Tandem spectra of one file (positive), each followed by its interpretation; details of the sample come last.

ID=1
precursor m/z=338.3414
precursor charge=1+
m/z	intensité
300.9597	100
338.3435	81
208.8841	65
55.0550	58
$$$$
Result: Ion formula probably C22H44NO+. Some main peaks are unassigned, so the spectrum may be mixed. RT 252 s. Collision energy 40.

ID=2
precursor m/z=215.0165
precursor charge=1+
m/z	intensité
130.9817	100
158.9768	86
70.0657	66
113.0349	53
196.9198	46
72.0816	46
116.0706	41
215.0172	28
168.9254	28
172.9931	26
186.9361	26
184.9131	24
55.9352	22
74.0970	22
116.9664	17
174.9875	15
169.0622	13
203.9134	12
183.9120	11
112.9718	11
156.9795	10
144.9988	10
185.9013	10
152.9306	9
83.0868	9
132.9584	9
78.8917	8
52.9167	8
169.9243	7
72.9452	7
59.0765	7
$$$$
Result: Reads as inorganic or metal-containing ion. The spectrum may be mixed. RT 247 s. Collision energy 40.

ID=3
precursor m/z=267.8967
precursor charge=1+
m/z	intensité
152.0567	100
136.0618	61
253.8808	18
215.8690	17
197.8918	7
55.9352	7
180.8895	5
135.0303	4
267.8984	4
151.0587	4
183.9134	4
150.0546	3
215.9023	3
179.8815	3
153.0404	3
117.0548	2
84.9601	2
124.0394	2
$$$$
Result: Reads as inorganic or metal-containing ion. A better scan would help confirm this. The spectrum may be mixed. RT 269 s. Collision energy 40.

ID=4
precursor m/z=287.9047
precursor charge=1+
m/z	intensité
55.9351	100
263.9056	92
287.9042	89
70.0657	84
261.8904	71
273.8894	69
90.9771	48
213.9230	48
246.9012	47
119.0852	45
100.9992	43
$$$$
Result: Reads as inorganic or metal-containing ion. The spectrum may be mixed. RT 263 s. Collision energy 40.

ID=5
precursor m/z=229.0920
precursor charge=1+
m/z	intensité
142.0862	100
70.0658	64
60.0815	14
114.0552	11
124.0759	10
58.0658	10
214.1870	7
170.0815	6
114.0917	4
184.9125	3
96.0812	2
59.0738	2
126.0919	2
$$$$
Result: Fragments with one fitting formula: 114.0552 C5H8NO2+, 70.0658 C4H8N+, 60.0815 C3H10N+, 58.0658 C3H8N+. Commonly read as 70.0658 (proline immonium), though other structures fit. The spectrum may be mixed. RT 264 s. Collision energy 40.

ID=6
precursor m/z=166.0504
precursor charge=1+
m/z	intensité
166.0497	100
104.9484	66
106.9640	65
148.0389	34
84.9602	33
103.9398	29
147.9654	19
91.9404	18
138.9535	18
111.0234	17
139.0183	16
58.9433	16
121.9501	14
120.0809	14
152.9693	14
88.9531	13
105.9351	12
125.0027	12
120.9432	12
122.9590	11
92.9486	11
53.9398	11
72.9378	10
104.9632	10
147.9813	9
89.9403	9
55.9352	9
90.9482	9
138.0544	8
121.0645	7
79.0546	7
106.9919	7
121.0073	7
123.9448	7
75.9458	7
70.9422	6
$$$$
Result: Fragments with one fitting formula: 79.0546 C6H7+. The spectrum may be mixed. RT 258 s. Collision energy 40.

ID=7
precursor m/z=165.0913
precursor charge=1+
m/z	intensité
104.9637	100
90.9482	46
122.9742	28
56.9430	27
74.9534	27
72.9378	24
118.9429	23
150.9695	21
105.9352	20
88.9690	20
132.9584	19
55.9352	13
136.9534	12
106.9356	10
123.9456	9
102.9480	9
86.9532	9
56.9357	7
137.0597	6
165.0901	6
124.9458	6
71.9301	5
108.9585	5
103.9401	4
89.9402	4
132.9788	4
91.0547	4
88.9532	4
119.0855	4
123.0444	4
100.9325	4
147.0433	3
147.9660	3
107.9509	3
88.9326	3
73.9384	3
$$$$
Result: Reads as inorganic or metal-containing ion. The spectrum may be mixed. RT 268 s. Collision energy 40.

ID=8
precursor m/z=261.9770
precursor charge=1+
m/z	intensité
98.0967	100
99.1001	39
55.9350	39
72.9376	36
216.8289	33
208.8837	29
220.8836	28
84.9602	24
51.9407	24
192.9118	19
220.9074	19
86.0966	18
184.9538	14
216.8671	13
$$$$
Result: Reads as inorganic or metal-containing ion. The spectrum may be mixed. RT 254 s. Collision energy 40.

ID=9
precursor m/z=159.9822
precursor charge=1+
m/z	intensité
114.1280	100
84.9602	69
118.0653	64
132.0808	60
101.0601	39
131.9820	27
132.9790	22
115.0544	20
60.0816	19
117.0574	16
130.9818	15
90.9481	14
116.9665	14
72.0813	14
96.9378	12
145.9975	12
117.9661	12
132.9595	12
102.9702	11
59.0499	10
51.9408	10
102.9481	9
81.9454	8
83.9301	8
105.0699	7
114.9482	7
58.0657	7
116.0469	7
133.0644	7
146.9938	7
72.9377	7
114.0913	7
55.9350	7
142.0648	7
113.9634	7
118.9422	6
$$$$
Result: Not annotated. The spectrum may be mixed. RT 259 s. Collision energy 40.

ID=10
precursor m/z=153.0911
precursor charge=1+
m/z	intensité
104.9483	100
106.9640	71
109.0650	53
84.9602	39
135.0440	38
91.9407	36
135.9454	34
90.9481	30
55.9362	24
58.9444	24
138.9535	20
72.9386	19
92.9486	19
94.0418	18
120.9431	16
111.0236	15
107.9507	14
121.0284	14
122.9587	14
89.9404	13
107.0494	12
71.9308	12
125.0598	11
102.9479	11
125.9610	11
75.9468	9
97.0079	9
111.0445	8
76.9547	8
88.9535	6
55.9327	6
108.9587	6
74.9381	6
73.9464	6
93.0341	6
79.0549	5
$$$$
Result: Ion formula probably C9H13O2+. This spectrum alone may not be enough to confirm it. Some main peaks are unassigned, so the spectrum may be mixed. The spectrum may be mixed. RT 260 s. Collision energy 40.

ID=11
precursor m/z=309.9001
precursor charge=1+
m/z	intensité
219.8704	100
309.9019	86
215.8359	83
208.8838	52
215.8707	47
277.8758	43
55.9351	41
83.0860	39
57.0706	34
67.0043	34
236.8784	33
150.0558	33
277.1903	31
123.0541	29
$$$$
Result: Reads as inorganic or metal-containing ion. The spectrum may be mixed. RT 253 s. Collision energy 40.

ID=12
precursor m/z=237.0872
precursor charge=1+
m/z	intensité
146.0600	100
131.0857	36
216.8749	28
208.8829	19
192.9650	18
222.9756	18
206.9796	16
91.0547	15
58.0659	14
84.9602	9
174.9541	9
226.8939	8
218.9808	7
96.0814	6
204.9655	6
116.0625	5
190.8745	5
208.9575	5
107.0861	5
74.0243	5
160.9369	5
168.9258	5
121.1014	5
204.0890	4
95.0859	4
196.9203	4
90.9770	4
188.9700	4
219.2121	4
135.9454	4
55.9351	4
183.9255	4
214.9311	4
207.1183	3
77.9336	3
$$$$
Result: Ion formula probably C11H13N2O4+. The spectrum may be mixed. RT 267 s. Collision energy 40.
Peak formulas, by exact mass: 58.0659 C3H8N+ | 74.0243 C2H4NO2+ | 91.0547 C7H7+ | 95.0859 C7H11+ | 96.0814 C6H10N+ | 107.0861 C8H11+ | 121.1014 C9H13+ | 131.0857 C10H11+ | 146.0600 C9H8NO+ loss of C2H5NO3
Candidates for C11H12N2O4 [M+H]+, with the chance of each: Formylkynurenine, NC(CC(=O)c1ccccc1NC=O)C(=O)O, p=0.10 | 4-(2-aminophenyl)-2-formamido-4-oxobutanoic acid, Nc1ccccc1C(=O)CC(NC=O)C(=O)O, p=0.03 | 3-(3-hydroxy-2-oxo-2,3-dihydro-1H-indol-3-yl)-alanine, NC(CC1(O)C(=O)Nc2ccccc21)C(=O)O, p=0.03 | other, p=0.84

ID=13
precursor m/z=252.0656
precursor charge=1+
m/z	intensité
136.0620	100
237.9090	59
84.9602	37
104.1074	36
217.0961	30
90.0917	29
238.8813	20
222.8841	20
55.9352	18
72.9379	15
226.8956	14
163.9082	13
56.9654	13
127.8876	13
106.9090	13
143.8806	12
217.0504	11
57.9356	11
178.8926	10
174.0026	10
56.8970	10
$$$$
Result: Fragments with one fitting formula: 136.0620 C5H6N5+, 104.1074 C5H14NO+, 90.0917 C4H12NO+. Commonly read as 136.0620 (protonated adenine), 104.1074 (choline), though other structures fit. The spectrum may be mixed. RT 268 s. Collision energy 40.

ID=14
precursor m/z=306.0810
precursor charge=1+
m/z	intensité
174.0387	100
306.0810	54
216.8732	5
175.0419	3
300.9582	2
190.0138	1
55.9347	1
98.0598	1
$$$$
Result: [M+Na]+ of C10H13N5O5; probably Guanosine, Nc1nc2c(ncn2C2OC(CO)C(O)C2O)c(=O)[nH]1 or a near isomer. Class: Purine nucleosides. RT 247 s. Collision energy 40.
Peak formulas, by exact mass: 174.0387 C5H5N5NaO+ | 306.0810 C10H13N5NaO5+ (precursor)
Candidates for C10H13N5O5 [M+Na]+, with the chance of each: Guanosine, Nc1nc2c(ncn2C2OC(CO)C(O)C2O)c(=O)[nH]1, p=0.38 | other, p=0.62

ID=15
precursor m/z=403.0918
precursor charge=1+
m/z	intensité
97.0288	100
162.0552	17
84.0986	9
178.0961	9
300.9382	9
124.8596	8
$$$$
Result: Formula candidates: C22H15N2O6+ 0.23. Fragments with one fitting formula: 97.0288 C5H5O2+. RT 250 s. Collision energy 40.

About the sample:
Organism or sample type: Triticum aestivum
Instrument: Thermo Q Exactive HF-X Orbitrap
Method: positive polarity, C18
Strain: Zhoumai 22
Material: grain
Extract: 80% methanol
Run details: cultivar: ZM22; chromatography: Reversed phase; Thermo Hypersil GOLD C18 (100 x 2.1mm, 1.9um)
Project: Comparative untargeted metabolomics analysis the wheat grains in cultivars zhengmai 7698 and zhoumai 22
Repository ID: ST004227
